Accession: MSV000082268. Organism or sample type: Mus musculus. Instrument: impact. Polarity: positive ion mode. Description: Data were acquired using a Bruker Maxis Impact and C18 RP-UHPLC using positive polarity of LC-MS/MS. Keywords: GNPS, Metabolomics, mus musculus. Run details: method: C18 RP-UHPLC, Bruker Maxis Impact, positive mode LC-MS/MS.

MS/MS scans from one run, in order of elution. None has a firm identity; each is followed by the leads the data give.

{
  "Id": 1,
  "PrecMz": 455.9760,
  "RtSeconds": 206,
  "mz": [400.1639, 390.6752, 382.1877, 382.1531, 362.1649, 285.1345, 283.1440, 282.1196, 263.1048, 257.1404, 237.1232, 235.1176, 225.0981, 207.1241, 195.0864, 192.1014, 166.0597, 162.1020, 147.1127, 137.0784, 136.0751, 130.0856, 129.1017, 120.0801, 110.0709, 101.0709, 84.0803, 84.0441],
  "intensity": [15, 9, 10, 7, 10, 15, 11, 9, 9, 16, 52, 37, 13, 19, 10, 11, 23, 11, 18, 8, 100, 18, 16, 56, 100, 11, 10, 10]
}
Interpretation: Low-mass fragments fit 162.1020 C9H12N3+, 147.1127 C6H15N2O2+, 136.0751 C8H10NO+, 130.0856 C6H12NO2+, 129.1017 C6H13N2O+, 110.0709 C5H8N3+, 101.0709 C4H9N2O+, 84.0803 C5H10N+, 84.0441 C4H6NO+. Often a marker: 136.0751 (tyrosine immonium), 110.0709 (histidine immonium); isomers are possible.

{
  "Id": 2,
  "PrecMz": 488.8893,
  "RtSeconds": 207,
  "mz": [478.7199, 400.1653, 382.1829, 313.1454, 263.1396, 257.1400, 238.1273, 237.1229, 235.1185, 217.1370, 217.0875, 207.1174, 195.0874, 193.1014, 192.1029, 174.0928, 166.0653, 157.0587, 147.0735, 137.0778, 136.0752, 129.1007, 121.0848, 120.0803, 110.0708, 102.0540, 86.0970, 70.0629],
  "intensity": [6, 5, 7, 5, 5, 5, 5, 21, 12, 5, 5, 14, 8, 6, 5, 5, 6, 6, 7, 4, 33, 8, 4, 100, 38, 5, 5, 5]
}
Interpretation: Low-mass fragments fit 136.0752 C8H10NO+, 110.0708 C5H8N3+. Often a marker: 136.0752 (tyrosine immonium), 110.0708 (histidine immonium); isomers are possible.

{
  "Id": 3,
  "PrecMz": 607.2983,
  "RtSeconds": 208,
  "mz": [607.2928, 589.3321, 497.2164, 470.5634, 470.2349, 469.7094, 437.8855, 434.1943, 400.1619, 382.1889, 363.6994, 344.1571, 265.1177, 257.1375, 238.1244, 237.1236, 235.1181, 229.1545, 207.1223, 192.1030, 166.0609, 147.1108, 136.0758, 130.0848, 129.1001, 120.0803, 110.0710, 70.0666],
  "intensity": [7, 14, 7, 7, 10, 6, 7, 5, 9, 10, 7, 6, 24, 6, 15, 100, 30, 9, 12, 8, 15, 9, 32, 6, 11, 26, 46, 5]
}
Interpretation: Low-mass fragments fit 136.0758 C8H10NO+, 110.0710 C5H8N3+. Often a marker: 136.0758 (tyrosine immonium), 110.0710 (histidine immonium); isomers are possible.

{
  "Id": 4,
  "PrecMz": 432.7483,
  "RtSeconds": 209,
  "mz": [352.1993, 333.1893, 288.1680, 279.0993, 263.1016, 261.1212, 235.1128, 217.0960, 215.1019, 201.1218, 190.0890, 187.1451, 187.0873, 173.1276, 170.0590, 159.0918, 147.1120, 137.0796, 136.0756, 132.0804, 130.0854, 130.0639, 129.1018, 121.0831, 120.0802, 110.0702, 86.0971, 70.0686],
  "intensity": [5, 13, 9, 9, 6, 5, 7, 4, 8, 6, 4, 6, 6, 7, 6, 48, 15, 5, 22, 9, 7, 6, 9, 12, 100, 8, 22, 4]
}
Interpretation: Low-mass fragments fit 173.1276 C8H17N2O2+, 147.1120 C6H15N2O2+, 136.0756 C8H10NO+, 132.0804 C9H10N+, 130.0854 C6H12NO2+, 129.1018 C6H13N2O+. Often a marker: 136.0756 (tyrosine immonium); isomers are possible.

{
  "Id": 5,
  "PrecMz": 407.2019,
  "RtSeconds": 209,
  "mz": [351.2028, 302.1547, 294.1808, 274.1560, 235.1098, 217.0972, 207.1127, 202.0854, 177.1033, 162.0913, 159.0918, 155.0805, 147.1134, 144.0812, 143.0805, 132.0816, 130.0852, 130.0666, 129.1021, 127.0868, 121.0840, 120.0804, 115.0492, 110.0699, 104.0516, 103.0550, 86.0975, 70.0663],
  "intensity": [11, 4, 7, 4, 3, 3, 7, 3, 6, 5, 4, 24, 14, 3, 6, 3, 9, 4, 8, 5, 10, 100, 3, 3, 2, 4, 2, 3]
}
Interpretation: Low-mass fragments fit 143.0805 C6H11N2O2+, 129.1021 C6H13N2O+.

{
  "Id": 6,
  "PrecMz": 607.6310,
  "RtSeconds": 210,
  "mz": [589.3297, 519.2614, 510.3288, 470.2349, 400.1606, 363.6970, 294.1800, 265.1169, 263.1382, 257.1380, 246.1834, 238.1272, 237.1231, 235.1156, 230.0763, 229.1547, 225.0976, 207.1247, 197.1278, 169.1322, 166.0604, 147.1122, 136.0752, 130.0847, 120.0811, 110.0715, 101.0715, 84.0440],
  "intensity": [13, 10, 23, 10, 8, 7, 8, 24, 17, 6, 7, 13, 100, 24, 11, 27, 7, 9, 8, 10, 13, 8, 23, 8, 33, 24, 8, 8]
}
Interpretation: Low-mass fragments fit 147.1122 C6H15N2O2+, 136.0752 C8H10NO+, 84.0440 C4H6NO+. Often a marker: 136.0752 (tyrosine immonium); isomers are possible.

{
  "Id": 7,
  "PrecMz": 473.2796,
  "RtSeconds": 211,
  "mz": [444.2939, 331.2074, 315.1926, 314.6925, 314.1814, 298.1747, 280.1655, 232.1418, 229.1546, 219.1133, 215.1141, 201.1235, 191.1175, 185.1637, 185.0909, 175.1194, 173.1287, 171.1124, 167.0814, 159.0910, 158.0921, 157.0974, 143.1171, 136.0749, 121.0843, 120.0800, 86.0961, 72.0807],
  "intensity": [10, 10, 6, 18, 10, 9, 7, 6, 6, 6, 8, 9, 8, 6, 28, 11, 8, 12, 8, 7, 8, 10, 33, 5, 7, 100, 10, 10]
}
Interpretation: C22H41N4O5S+; most likely C22H40N4O5S as [M+H]+. No structure assigned. This scan alone may not settle the call. (p = 0.81).
Peak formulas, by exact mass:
m/z 72.0807 C4H10N+
m/z 86.0961 C5H12N+
m/z 136.0749 C8H10NO+
m/z 143.1171 C7H15N2O+
m/z 157.0974 C7H13N2O2+
m/z 158.0921 C6H12N3O2+
m/z 159.0910 C10H11N2+
m/z 167.0814 C8H11N2O2+
m/z 171.1124 C8H15N2O2+
m/z 173.1287 C8H17N2O2+
m/z 185.0909 C8H13N2O3+
m/z 185.1637 C10H21N2O+
m/z 191.1175 C11H15N2O+
m/z 201.1235 C9H17N2O3+
m/z 229.1546 C11H21N2O3+
m/z 280.1655 C14H22N3O3+ (loss of C8H19NO2S)
m/z 298.1747 C14H24N3O4+ (loss of C8H17NOS)

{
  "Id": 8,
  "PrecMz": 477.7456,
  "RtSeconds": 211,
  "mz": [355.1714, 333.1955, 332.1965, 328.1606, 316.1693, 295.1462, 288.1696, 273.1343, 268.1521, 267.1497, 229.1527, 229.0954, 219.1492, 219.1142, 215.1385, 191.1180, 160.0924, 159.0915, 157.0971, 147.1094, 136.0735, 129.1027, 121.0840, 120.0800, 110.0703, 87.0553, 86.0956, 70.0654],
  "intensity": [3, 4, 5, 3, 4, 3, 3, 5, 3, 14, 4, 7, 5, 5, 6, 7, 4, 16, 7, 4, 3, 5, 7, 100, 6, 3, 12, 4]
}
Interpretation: Low-mass fragments fit 159.0915 C10H11N2+, 157.0971 C7H13N2O2+, 86.0956 C5H12N+. Often a marker: 159.0915 (tryptophan immonium); isomers are possible.

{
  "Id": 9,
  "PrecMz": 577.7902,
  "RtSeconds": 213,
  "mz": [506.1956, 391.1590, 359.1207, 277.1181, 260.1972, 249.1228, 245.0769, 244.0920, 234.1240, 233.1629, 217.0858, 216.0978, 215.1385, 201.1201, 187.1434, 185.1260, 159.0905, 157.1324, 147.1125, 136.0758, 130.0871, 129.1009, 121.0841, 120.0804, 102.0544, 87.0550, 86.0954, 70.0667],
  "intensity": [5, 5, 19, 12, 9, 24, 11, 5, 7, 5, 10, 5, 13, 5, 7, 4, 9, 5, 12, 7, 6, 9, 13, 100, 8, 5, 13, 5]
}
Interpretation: Low-mass fragments fit 147.1125 C6H15N2O2+, 136.0758 C8H10NO+, 102.0544 C4H8NO2+, 87.0550 C3H7N2O+.

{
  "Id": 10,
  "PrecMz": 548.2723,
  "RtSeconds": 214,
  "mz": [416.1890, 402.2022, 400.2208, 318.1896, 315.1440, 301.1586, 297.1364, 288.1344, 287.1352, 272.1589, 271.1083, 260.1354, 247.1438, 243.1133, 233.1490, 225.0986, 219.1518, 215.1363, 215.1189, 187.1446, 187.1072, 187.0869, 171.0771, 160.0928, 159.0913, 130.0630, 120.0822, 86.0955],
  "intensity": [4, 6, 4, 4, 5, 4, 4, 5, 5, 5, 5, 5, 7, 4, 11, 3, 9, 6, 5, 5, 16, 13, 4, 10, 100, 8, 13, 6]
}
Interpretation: C26H38N5O8+; most likely C26H37N5O8 as [M+H]+. No structure assigned. Class: Polypeptides. (p = 0.86).
Peak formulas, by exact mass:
m/z 86.0955 C5H12N+
m/z 159.0913 C10H11N2+
m/z 187.0869 C11H11N2O+
m/z 187.1072 C8H15N2O3+
m/z 233.1490 C10H21N2O4+
m/z 247.1438 C14H19N2O2+
m/z 272.1589 C12H22N3O4+
m/z 400.2208 C22H30N3O4+ (loss of C4H8N2O4)

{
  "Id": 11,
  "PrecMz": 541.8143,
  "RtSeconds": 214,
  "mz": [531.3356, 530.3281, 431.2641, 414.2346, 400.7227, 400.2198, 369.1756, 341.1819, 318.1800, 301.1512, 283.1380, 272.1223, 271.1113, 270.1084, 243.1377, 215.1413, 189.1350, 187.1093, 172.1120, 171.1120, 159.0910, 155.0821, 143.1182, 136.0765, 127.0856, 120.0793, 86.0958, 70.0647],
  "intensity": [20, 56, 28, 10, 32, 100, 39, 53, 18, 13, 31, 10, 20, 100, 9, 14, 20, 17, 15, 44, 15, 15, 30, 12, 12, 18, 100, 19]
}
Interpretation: Low-mass fragments fit 172.1120 C12H14N+, 171.1120 C8H15N2O2+, 159.0910 C10H11N2+, 86.0958 C5H12N+, 70.0647 C4H8N+. Often a marker: 159.0910 (tryptophan immonium), 86.0958 (leucine or isoleucine immonium), 70.0647 (proline immonium); isomers are possible.

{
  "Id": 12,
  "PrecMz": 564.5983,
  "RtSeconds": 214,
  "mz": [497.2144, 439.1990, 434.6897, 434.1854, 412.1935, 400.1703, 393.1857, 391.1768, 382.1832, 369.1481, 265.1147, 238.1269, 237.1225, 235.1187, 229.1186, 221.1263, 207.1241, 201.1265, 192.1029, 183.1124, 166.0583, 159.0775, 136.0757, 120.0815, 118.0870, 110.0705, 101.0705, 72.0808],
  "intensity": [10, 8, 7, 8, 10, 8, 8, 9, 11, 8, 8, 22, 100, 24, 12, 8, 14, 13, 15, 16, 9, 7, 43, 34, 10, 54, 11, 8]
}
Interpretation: Low-mass fragments fit 136.0757 C8H10NO+, 110.0705 C5H8N3+, 101.0705 C4H9N2O+, 72.0808 C4H10N+. Often a marker: 136.0757 (tyrosine immonium), 110.0705 (histidine immonium); isomers are possible.

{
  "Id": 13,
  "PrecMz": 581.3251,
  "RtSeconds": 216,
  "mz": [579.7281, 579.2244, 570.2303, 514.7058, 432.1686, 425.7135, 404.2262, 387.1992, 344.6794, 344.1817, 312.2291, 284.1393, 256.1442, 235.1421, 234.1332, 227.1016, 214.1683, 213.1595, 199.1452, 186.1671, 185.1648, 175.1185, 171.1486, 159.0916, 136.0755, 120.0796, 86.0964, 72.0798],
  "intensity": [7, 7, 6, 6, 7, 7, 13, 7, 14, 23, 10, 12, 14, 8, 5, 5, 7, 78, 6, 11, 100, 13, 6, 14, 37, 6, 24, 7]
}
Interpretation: Low-mass fragments fit 171.1486 C9H19N2O+, 159.0916 C10H11N2+, 136.0755 C8H10NO+, 86.0964 C5H12N+. Often a marker: 136.0755 (tyrosine immonium), 86.0964 (leucine or isoleucine immonium); isomers are possible.

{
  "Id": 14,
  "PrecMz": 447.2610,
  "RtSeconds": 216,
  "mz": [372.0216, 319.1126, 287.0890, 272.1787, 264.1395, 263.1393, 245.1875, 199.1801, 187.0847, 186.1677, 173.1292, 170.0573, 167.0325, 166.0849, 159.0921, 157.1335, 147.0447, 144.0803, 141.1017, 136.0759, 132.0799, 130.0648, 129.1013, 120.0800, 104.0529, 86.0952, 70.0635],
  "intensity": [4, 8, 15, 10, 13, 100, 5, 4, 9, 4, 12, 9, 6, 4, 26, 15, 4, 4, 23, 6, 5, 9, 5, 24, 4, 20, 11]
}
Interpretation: Best ion formula, uncertain: C23H35N4O5+.

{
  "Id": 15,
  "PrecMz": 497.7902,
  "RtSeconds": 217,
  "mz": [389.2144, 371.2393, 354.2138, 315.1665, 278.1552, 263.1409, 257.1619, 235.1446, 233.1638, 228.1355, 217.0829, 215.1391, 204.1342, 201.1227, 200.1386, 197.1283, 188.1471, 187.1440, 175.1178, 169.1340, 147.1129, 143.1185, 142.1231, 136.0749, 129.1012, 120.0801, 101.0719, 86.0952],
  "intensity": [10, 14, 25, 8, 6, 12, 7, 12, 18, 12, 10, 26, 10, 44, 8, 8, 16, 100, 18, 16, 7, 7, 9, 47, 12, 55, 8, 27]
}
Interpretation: Low-mass fragments fit 136.0749 C8H10NO+. Often a marker: 136.0749 (tyrosine immonium); isomers are possible.

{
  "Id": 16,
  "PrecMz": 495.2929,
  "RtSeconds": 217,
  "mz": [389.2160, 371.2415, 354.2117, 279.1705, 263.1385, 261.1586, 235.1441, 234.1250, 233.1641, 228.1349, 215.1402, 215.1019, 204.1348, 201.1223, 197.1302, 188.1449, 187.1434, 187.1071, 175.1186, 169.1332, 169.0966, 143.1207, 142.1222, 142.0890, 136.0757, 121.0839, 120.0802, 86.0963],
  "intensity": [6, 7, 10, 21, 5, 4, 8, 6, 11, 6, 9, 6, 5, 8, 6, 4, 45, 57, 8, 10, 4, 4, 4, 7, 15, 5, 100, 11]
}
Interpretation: Low-mass fragments fit 169.1332 C9H17N2O+, 136.0757 C8H10NO+, 86.0963 C5H12N+.

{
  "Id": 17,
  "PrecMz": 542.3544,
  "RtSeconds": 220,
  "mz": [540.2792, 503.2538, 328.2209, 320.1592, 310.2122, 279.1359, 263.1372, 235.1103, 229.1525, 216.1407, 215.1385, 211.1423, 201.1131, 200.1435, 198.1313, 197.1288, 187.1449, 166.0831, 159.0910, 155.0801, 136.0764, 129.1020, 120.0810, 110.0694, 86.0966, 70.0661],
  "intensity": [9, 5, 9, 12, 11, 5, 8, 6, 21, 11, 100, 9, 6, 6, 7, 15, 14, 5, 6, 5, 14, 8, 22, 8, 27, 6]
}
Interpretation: C26H48N5O7+; most likely C26H47N5O7 as [M+H]+. No structure assigned. (p = 0.86).
Peak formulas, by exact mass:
m/z 86.0966 C5H12N+
m/z 129.1020 C6H13N2O+
m/z 155.0801 C7H11N2O2+
m/z 159.0910 C10H11N2+
m/z 197.1288 C10H17N2O2+
m/z 200.1435 C14H18N+
m/z 201.1131 C11H13N4+
m/z 215.1385 C10H19N2O3+
m/z 235.1103 C17H15O+
m/z 310.2122 C16H28N3O3+
m/z 328.2209 C16H30N3O4+

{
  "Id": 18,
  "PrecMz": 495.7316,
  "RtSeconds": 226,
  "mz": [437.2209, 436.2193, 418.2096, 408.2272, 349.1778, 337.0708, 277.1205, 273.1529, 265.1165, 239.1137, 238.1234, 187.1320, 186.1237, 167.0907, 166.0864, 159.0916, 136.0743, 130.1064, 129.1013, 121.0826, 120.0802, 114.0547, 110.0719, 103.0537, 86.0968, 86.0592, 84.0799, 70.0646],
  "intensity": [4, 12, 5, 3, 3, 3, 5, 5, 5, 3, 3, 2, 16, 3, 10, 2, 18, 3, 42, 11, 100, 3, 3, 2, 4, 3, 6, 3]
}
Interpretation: Low-mass fragments fit 84.0799 C5H10N+.

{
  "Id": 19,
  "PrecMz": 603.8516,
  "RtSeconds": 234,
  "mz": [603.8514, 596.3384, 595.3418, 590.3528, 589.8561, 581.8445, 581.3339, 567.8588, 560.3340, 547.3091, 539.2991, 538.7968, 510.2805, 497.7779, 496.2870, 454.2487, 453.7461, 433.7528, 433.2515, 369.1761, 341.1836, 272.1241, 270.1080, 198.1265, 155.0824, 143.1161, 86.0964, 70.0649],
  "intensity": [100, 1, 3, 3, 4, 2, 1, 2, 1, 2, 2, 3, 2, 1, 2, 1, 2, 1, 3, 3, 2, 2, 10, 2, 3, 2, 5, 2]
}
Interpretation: Low-mass fragments fit 86.0964 C5H12N+, 70.0649 C4H8N+. Often a marker: 86.0964 (leucine or isoleucine immonium); isomers are possible.
